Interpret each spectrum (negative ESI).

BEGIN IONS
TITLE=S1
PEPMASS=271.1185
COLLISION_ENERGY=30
271.118 100 C13H19O6- (precursor)
183.102 46 C10H15O3- loss of C3H4O3
87.009 44 C3H3O3-
71.902 30
60.021 30
59.014 55 C2H3O2-
END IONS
Composition C13H19O6-; not identified further. This scan alone may not settle the call. The spectrum may be mixed. Retention time: 967 s.

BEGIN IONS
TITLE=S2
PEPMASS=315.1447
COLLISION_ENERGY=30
315.143 36 C15H23O7- (precursor)
220.185 20
172.831 17
147.138 16 C8H19O2-
136.839 17
59.014 100 C2H3O2-
54.998 16
END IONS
Ion formula probably C15H23O7-. This scan alone may not settle the call. Retention time: 967 s.

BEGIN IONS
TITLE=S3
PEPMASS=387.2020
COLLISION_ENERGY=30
387.206 27 C19H31O8- (precursor)
347.910 17
286.110 18
160.900 17
88.986 21
59.014 100 C2H3O2-
END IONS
Composition C19H31O8-; not identified further. This scan alone may not settle the call. The spectrum may be mixed. Retention time: 966 s.

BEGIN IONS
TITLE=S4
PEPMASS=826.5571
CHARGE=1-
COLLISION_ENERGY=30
744.553 36
700.538 17
371.744 16
297.283 22
295.265 54 C19H35O2-
281.251 32
269.249 20
267.233 100 C17H31O2-
144.028 15 C3H7NNaO4-
127.981 15
END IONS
Ion formula probably C43H82NNaO10P-. This ion alone may not settle the call. Retention time: 967 s.

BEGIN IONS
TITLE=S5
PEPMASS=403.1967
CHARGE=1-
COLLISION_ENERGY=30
374.010 17
293.971 18
97.066 22 C6H9O-
87.009 19 C3H3O3-
59.014 100 C2H3O2-
END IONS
Ion formula probably C19H31O9-. Retention time: 966 s.

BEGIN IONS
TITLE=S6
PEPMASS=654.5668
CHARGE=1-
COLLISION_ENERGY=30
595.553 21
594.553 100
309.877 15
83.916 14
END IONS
Ion formula probably C39H76NO6-. Much of the strong signal is not assigned to this ion. Retention time: 967 s.

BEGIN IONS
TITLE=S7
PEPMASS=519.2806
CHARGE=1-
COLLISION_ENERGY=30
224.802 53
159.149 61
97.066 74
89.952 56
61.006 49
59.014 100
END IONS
Ion formula probably C25H43O11-. This ion alone may not settle the call. Much of the strong signal is not assigned to this ion. Retention time: 966 s.

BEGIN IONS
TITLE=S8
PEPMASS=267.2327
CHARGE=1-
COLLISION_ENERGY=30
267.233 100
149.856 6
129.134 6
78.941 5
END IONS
Composition C17H31O2-; not identified further. May be an in-source fragment. Retention time: 967 s.

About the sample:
Organism or sample type: Caenorhabditis elegans
Instrument: Thermo Orbitrap ID-X Tribrid
Preparation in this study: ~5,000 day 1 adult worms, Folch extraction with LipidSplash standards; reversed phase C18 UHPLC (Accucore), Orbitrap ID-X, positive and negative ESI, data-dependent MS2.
Medium: NGM plates with OP50, 51 mM NaCl
Method: negative mode lipidomics, C18
Genotype: wild type
Material: whole worms (day 1 adults)
Time: day 1 adult
Data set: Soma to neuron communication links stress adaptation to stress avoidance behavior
